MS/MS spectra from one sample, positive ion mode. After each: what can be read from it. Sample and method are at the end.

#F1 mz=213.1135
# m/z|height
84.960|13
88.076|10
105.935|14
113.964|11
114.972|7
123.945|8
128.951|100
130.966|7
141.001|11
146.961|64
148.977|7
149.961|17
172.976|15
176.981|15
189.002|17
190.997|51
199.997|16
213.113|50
Best ion formula, uncertain: C11H17O4+. The call may need more than this one scan. Some main peaks are unassigned, so the spectrum may be mixed. RT = 18 s

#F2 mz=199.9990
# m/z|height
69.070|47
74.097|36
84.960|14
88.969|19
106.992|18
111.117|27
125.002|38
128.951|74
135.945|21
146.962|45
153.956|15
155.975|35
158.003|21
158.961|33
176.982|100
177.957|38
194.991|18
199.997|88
Likely inorganic or metal-containing ion. Estimated probability 0.80. RT = 23 s

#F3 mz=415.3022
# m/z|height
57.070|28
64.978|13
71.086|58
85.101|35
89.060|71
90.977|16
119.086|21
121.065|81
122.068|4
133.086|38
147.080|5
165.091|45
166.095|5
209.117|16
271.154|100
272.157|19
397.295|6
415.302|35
Fragments with one fitting formula: 119.086 C9H11+, 89.060 C4H9O2+, 85.101 C6H13+, 71.086 C5H11+, 57.070 C4H9+. No confident formula. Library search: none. RT = 324 s

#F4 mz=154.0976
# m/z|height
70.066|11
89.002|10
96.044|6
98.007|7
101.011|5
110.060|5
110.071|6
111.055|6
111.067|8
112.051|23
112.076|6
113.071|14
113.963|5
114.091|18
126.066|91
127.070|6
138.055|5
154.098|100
Ion C7H12N3O+, likely [M+H]+ of C7H11N3O; structure open. Estimated probability 0.81. RT = 355 s.
Possible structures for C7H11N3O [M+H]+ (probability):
- 22% N-Acetylhistamine, CC(=O)NCCc1c[nH]cn1
- 78% other
Annotated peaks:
- m/z 154.098 precursor
- m/z 126.066 C5H8N3O+
- m/z 114.091 C6H12NO+
- m/z 113.071 C5H9N2O+
- m/z 112.076 C6H10NO+
- m/z 112.051 C4H6N3O+
- m/z 111.055 C5H7N2O+
- m/z 110.071 C5H8N3+
- m/z 110.060 C6H8NO+
- m/z 96.044 C5H6NO+
- m/z 70.066 C4H8N+

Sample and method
Mass spectrometer: Q Exactive
Study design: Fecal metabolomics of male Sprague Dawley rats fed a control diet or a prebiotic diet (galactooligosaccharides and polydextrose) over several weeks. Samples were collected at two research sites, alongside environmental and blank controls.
Run type: blank
Title: ONR RatStudy
Accession: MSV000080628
